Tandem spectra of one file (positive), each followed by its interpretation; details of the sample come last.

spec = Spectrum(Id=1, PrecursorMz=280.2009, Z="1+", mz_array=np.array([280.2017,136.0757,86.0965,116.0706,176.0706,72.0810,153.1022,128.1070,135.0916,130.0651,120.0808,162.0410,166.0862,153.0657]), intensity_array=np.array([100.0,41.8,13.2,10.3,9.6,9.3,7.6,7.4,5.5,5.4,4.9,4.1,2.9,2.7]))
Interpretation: Small ions: 135.0916 C8H11N2+, 120.0808 C8H10N+, 116.0706 C5H10NO2+, 86.0965 C5H12N+, 72.0810 C4H10N+. Commonly read as 86.0965 (leucine or isoleucine immonium), though other structures fit. Candidate ion formulas, none certain: C15H26N3O2+ (77% of fragment height). Retention time: 41 s.

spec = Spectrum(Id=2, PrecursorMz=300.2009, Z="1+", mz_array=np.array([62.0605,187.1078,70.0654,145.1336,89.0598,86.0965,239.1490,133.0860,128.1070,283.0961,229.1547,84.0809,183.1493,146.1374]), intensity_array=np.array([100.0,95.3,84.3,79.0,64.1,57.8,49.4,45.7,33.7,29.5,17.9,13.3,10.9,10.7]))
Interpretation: Ion formula probably C12H30NO7+. Estimated probability 0.88. Retention time: 51 s.
Peak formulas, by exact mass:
- 239.1490: C10H23O6+ (C2H7NO lost)
- 89.0598: C4H9O2+

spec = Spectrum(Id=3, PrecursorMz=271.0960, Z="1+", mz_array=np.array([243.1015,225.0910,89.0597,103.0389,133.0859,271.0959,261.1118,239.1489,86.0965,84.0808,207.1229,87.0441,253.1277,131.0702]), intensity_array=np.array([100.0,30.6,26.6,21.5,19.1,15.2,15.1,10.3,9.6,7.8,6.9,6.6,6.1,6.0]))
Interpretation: Precursor loses CO to 243.1015, CH2O2 to 225.0910. Candidate ion formulas, none certain: C16H15O4+ (57% of fragment height). The first would be C16H14O4 as [M+H]+. Under C16H15O4+: fragment formulas: 243.1015 C15H15O3+, 225.0910 C15H13O2+, 103.0389 C4H7O3+, 87.0441 C4H7O2+. Retention time: 43 s.

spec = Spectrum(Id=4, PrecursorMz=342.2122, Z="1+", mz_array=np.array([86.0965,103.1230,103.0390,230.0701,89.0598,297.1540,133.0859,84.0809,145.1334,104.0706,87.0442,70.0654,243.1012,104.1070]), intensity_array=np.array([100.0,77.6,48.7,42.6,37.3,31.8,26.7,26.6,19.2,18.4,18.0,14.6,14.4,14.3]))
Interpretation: Ion formula probably C14H32NO8+. Estimated probability 0.74. Retention time: 44 s.
Peak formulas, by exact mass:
- 297.1540: C12H25O8+ (C2H7N lost)
- 103.0390: C4H7O3+
- 89.0598: C4H9O2+
- 87.0442: C4H7O2+

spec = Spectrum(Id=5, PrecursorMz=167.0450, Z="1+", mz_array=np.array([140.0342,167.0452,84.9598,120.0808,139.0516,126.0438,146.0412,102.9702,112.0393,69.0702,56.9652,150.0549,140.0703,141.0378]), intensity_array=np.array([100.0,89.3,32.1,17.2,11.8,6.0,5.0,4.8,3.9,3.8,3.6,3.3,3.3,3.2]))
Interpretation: Reads as calcium adduct ion (CaCH11N4O3+). Estimated probability 0.51. Retention time: 39 s.

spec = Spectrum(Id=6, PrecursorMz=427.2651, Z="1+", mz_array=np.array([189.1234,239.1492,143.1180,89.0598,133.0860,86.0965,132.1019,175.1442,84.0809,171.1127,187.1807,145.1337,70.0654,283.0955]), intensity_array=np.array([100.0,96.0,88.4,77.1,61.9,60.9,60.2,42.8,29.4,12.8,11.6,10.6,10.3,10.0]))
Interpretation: Small ions: 145.1337 C7H17N2O+, 143.1180 C7H15N2O+, 89.0598 C4H9O2+, 86.0965 C5H12N+, 84.0809 C5H10N+, 70.0654 C4H8N+. Commonly read as 89.0598 (polyethylene glycol unit), 86.0965 (leucine or isoleucine immonium), 84.0809 (lysine or pipecolate immonium), though other structures fit. Retention time: 40 s.

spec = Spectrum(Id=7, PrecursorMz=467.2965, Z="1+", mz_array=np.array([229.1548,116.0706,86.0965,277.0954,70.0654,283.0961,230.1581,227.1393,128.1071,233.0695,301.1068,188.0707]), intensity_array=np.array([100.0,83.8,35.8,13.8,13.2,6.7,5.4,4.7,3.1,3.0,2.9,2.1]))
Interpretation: Small ions: 116.0706 C5H10NO2+, 86.0965 C5H12N+, 70.0654 C4H8N+. Commonly read as 86.0965 (leucine or isoleucine immonium), though other structures fit. Candidate ion formulas, none certain: C21H43N2O9+ (77% of fragment height). Retention time: 48 s.

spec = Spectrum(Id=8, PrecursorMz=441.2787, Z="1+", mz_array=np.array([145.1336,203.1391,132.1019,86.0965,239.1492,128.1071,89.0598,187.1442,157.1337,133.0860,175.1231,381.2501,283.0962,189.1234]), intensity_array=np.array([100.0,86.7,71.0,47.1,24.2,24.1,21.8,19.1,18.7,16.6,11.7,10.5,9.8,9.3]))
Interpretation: Small ions: 157.1337 C8H17N2O+, 128.1071 C7H14NO+, 89.0598 C4H9O2+, 86.0965 C5H12N+. Commonly read as 89.0598 (polyethylene glycol unit), 86.0965 (leucine or isoleucine immonium), though other structures fit. Retention time: 40 s.

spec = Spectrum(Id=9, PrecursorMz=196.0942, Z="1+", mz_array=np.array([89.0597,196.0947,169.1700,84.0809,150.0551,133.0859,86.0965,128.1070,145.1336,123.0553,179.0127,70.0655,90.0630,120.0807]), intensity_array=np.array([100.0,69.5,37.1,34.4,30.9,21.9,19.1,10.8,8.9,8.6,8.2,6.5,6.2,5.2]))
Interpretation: Ion formula probably C8H15NNaO3+. Estimated probability 0.69. Retention time: 41 s.
Candidates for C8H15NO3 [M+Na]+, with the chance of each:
- N-acetyl-l-leucine, CC(=O)NC(CC(C)C)C(=O)O, p=0.10
- N-Acetyl-allo-isoleucine, CCC(C)C(NC(C)=O)C(=O)O, p=0.04
- other, p=0.86
Peak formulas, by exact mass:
- 196.0947: C8H15NNaO3+ precursor
- 128.1070: C7H14NO+ (CHNaO2 lost)
- 120.0807: C8H10N+ (H5NaO3 lost)
- 89.0597: C4H9O2+ (C4H6NNaO lost)
- 86.0965: C5H12N+ (C3H3NaO3 lost)
- 84.0809: C5H10N+ (C3H5NaO3 lost)
- 70.0655: C4H8N+ (C4H7NaO3 lost)

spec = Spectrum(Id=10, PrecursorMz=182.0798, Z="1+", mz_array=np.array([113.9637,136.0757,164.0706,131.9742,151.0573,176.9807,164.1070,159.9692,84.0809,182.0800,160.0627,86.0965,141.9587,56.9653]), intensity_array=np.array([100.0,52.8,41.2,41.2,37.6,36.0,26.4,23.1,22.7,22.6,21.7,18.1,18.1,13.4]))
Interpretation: Composition C9H12NO3+; not identified further. A better scan would help confirm this. Much of the strong signal is not assigned to this ion. Retention time: 55 s.

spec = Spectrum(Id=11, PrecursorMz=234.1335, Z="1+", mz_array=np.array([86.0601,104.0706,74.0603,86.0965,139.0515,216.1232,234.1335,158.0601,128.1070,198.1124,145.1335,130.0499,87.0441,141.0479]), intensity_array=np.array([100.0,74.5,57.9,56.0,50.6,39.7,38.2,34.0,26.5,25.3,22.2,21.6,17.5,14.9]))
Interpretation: Tentatively Hopantenic acid, CC(C)(CO)C(O)C(=O)NCCCC(=O)O or a related isomer (C10H19NO5, [M+H]+). Estimated probability 0.60. Retention time: 45 s.
Candidates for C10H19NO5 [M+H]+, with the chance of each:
- Hopantenic acid, CC(C)(CO)C(O)C(=O)NCCCC(=O)O, p=0.25
- other, p=0.75
Peak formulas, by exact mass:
- 234.1335: C10H20NO5+ precursor
- 216.1232: C10H18NO4+ (H2O lost)
- 198.1124: C10H16NO3+ (2 H2O lost)
- 130.0499: C5H8NO3+ (C5H12O2 lost)
- 128.1070: C7H14NO+ (C3H6O4 lost)
- 104.0706: C4H10NO2+ (C6H10O3 lost)
- 87.0441: C4H7O2+ (C6H13NO3 lost)
- 86.0965: C5H12N+ (C5H8O5 lost)
- 86.0601: C4H8NO+ (C6H12O4 lost)
- 74.0603: C3H8NO+ (C7H12O4 lost)

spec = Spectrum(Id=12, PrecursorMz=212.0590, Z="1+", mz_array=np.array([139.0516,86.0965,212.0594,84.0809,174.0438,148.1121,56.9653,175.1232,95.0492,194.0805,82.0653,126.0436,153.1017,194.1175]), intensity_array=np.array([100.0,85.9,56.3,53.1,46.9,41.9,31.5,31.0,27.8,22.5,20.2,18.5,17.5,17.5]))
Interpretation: Small ions: 86.0965 C5H12N+, 84.0809 C5H10N+, 82.0653 C5H8N+. Commonly read as 86.0965 (leucine or isoleucine immonium), 84.0809 (lysine or pipecolate immonium), though other structures fit. Retention time: 50 s.

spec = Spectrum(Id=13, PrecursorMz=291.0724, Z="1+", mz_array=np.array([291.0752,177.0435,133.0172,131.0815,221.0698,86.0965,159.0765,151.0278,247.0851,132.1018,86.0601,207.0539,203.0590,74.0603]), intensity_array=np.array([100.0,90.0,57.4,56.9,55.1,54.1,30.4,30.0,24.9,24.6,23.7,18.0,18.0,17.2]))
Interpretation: Reads as calcium adduct ion (CaC8H20O7Na+). Estimated probability 0.53. Retention time: 46 s.

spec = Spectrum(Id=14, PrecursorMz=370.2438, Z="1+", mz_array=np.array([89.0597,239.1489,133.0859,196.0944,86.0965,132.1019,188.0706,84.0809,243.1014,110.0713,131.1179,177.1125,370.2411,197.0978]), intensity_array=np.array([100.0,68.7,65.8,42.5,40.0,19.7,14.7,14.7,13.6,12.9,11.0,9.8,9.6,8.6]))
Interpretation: Ion formula probably C17H32N5O4+. Another ion of the same compound would help confirm this. Estimated probability 0.68. Retention time: 44 s.
Peak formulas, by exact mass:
- 370.2411: C17H32N5O4+ precursor
- 196.0944: C8H12N4O2+•
- 188.0706: C11H10NO2+ (C6H22N4O2 lost)
- 132.1019: C6H14NO2+
- 131.1179: C6H15N2O+
- 110.0713: C5H8N3+
- 86.0965: C5H12N+
- 84.0809: C5H10N+

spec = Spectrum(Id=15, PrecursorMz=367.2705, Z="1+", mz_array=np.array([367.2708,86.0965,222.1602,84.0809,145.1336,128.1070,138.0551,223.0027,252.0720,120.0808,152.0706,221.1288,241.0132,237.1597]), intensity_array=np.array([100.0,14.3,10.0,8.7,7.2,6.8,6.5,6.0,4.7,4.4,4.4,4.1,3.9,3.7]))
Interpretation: Small ions: 145.1336 C7H17N2O+, 138.0551 C7H8NO2+, 120.0808 C8H10N+, 86.0965 C5H12N+, 84.0809 C5H10N+. Commonly read as 120.0808 (phenylalanine immonium), 86.0965 (leucine or isoleucine immonium), 84.0809 (lysine or pipecolate immonium), though other structures fit. Candidate ion formulas, none certain: C19H35N4O3+ (82% of fragment height). Retention time: 45 s.

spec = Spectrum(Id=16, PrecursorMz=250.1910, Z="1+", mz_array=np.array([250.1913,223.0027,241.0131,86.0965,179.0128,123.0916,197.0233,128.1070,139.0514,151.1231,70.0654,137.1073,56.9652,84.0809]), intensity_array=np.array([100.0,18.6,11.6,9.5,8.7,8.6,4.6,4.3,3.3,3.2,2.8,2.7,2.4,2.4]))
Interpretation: Composition C14H24N3O+; not identified further. A better scan would help confirm this. Retention time: 45 s.

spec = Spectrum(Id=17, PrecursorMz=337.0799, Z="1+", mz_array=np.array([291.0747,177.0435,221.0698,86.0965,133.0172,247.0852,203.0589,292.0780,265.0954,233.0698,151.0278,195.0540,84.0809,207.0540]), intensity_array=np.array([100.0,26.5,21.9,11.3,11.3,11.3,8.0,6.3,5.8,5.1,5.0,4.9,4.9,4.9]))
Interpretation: Reads as metal adduct ion. Estimated probability 0.57. Retention time: 56 s.

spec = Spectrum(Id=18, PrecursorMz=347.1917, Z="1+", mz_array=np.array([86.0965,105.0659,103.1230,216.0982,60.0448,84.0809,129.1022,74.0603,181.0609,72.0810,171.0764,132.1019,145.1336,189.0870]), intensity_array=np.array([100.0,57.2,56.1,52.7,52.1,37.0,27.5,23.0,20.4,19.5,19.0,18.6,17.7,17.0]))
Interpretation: Tentatively Ser-Gln-Ile, CCC(C)C(NC(=O)C(CCC(N)=O)NC(=O)C(N)CO)C(=O)O or a related isomer (C14H26N4O6, [M+H]+). Estimated probability 0.52. Retention time: 39 s.
Candidates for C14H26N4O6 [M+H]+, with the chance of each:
- Ser-Gln-Ile, CCC(C)C(NC(=O)C(CCC(N)=O)NC(=O)C(N)CO)C(=O)O, p=0.13
- Ser-Gln-Leu, CC(C)CC(NC(=O)C(CCC(N)=O)NC(=O)C(N)CO)C(=O)O, p=0.10
- other, p=0.77
Peak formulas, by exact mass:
- 216.0982: C8H14N3O4+ (C6H13NO2 lost)
- 189.0870: C7H13N2O4+ (C7H14N2O2 lost)
- 181.0609: C8H9N2O3+ (C6H18N2O3 lost)
- 171.0764: C7H11N2O3+ (C7H16N2O3 lost)
- 145.1336: C7H17N2O+
- 132.1019: C6H14NO2+
- 129.1022: C6H13N2O+
- 105.0659: C3H9N2O2+
- 103.1230: C5H15N2+
- 86.0965: C5H12N+
- 84.0809: C5H10N+
- 74.0603: C3H8NO+
- 72.0810: C4H10N+
- 60.0448: C2H6NO+

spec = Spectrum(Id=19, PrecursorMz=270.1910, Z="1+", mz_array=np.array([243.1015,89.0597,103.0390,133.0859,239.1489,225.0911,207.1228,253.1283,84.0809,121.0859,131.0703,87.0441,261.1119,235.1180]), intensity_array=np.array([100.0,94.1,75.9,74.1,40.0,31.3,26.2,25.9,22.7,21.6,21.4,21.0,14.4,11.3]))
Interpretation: Ion formula probably C12H24N5O2+. A better scan would help confirm this. Retention time: 41 s.

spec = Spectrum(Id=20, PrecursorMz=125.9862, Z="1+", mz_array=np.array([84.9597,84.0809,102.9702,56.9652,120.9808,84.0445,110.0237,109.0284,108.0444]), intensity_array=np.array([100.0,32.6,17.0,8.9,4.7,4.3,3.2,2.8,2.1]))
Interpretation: Reads as inorganic or metal-containing ion. Estimated probability 0.80. Retention time: 53 s.

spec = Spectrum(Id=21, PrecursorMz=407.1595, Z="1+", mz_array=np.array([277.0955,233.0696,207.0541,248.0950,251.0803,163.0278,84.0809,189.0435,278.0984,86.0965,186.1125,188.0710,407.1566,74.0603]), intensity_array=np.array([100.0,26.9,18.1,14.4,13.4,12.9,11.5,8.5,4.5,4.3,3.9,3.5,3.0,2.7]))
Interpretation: Small ions: 84.0809 C5H10N+. Candidate ion formulas, none certain: C15H27N4O7S+ (100% of fragment height). Retention time: 49 s.

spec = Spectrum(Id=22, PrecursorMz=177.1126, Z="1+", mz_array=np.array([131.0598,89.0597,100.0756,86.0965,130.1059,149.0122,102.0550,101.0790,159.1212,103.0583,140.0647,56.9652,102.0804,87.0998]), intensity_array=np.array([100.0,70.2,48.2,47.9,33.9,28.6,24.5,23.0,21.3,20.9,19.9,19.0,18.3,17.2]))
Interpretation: The ion at 89.0597 would be the monomer if this is a proton-bound dimer. Precursor loses C2H5NO2 to 102.0804. Small ions: 131.0598 C8H7N2+, 102.0550 C4H8NO2+, 89.0597 C4H9O2+, 86.0965 C5H12N+. Commonly read as 89.0597 (polyethylene glycol unit), 86.0965 (leucine or isoleucine immonium), though other structures fit. Retention time: 41 s.

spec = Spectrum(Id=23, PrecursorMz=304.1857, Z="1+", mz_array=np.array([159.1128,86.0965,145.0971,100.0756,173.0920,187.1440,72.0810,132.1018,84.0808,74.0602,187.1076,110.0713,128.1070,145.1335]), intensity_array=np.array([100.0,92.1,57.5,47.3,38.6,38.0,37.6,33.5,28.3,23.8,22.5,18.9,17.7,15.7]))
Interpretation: Likely formula C13H25N3O5 ([M+H]+, ion C13H26N3O5+). Estimated probability 0.87. Retention time: 42 s.
Peak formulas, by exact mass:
- 187.1440: C9H19N2O2+ (C4H7NO3 lost)
- 187.1076: C8H15N2O3+ (C5H11NO2 lost)
- 173.0920: C7H13N2O3+ (C6H13NO2 lost)
- 159.1128: C7H15N2O2+ (C6H11NO3 lost)
- 145.1335: C7H17N2O+ (C6H9NO4 lost)
- 145.0971: C6H13N2O2+ (C7H13NO3 lost)
- 132.1018: C6H14NO2+ (C7H12N2O3 lost)
- 128.1070: C7H14NO+ (C6H12N2O4 lost)
- 110.0713: C5H8N3+ (C8H18O5 lost)
- 100.0756: C5H10NO+
- 86.0965: C5H12N+
- 84.0808: C5H10N+
- 74.0602: C3H8NO+
- 72.0810: C4H10N+

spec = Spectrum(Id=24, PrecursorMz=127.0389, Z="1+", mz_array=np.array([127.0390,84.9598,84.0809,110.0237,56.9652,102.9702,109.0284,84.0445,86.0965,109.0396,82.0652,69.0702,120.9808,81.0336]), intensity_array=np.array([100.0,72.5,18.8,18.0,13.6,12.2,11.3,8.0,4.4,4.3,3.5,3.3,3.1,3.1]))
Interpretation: Precursor loses H2O to 109.0284. Retention time: 48 s.

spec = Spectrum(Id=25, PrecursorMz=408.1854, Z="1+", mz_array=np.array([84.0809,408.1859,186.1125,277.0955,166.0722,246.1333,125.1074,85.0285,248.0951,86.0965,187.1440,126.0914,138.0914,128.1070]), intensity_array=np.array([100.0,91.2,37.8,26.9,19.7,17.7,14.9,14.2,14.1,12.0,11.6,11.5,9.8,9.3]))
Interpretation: Precursor loses C6H10O5 to 246.1333, C12H20O10 to 84.0809. Small ions: 125.1074 C7H13N2+, 86.0965 C5H12N+, 85.0285 C4H5O2+, 84.0809 C5H10N+. Commonly read as 84.0809 (lysine or pipecolate immonium), though other structures fit. Retention time: 39 s.

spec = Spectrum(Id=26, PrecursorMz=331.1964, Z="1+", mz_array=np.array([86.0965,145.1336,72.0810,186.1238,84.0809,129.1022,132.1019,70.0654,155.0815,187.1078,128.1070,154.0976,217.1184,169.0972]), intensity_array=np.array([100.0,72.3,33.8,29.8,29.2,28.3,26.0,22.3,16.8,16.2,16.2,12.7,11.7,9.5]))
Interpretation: Tentatively Asn-Val-Val, CC(C)C(NC(=O)C(NC(=O)C(N)CC(N)=O)C(C)C)C(=O)O or a related isomer (C14H26N4O5, [M+H]+). A better scan would help confirm this. Estimated probability 0.51. Retention time: 50 s.
Candidates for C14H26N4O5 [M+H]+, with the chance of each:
- Asn-Val-Val, CC(C)C(NC(=O)C(NC(=O)C(N)CC(N)=O)C(C)C)C(=O)O, p=0.30
- other, p=0.70
Peak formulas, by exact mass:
- 217.1184: C9H17N2O4+ (C5H10N2O lost)
- 187.1078: C8H15N2O3+ (C6H12N2O2 lost)
- 186.1238: C8H16N3O2+ (C6H11NO3 lost)
- 169.0972: C8H13N2O2+ (C6H14N2O3 lost)
- 155.0815: C7H11N2O2+ (C7H16N2O3 lost)
- 154.0976: C7H12N3O+ (C7H15NO4 lost)
- 145.1336: C7H17N2O+ (C7H10N2O4 lost)
- 132.1019: C6H14NO2+ (C8H13N3O3 lost)
- 129.1022: C6H13N2O+
- 128.1070: C7H14NO+
- 86.0965: C5H12N+
- 84.0809: C5H10N+
- 72.0810: C4H10N+
- 70.0654: C4H8N+

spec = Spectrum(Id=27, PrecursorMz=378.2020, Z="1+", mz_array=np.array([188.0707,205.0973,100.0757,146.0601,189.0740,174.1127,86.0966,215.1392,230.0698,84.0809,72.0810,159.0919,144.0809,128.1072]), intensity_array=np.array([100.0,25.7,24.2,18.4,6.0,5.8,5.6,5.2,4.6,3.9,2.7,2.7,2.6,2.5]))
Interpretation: Tentatively Tyr-Val-Pro, CC(C)C(NC(=O)C(N)Cc1ccc(O)cc1)C(=O)N1CCCC1C(=O)O or a related isomer (C19H27N3O5, [M+H]+). Class: Carboxylic acids and derivatives. A better scan would help confirm this. Estimated probability 0.52. Retention time: 46 s.
Candidates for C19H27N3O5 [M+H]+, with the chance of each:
- Val-Tyr-Pro, CC(C)C(N)C(=O)NC(Cc1ccc(O)cc1)C(=O)N1CCCC1C(=O)O, p=0.22
- Tyr-Val-Pro, CC(C)C(NC(=O)C(N)Cc1ccc(O)cc1)C(=O)N1CCCC1C(=O)O, p=0.16
- other, p=0.62
Peak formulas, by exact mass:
- 215.1392: C10H19N2O3+ (C9H9NO2 lost)
- 205.0973: C11H13N2O2+ (C8H15NO3 lost)
- 188.0707: C11H10NO2+ (C8H18N2O3 lost)
- 174.1127: C8H16NO3+
- 146.0601: C9H8NO+
- 100.0757: C5H10NO+
- 86.0966: C5H12N+

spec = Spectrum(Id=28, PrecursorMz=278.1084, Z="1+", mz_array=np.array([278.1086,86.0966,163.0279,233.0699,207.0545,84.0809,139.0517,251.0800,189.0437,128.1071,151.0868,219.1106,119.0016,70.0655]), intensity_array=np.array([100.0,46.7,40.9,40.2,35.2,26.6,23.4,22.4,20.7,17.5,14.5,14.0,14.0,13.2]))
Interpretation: Small ions: 151.0868 C8H11N2O+, 70.0655 C4H8N+. Commonly read as 70.0655 (proline immonium), though other structures fit. Retention time: 50 s.

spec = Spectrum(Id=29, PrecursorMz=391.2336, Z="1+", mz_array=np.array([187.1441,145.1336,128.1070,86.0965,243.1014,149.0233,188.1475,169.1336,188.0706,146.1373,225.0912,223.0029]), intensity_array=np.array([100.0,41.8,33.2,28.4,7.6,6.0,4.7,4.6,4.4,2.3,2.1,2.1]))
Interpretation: Ion formula probably C20H31N4O4+. Estimated probability 0.51. Retention time: 43 s.
Peak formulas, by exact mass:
- 243.1014: C15H15O3+ (C5H16N4O lost)
- 188.0706: C11H10NO2+
- 187.1441: C9H19N2O2+
- 169.1336: C9H17N2O+
- 149.0233: C8H5O3+
- 145.1336: C7H17N2O+
- 128.1070: C7H14NO+
- 86.0965: C5H12N+

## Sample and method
Organism or sample type: Homo sapiens
MS platform: Q Exactive
Study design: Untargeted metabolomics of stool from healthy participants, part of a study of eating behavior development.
Extract: ethanol-water (9:1)
Clinical group: healthy
Method: C18 RP-UHPLC, Q Exactive, positive mode
Material: stool
Data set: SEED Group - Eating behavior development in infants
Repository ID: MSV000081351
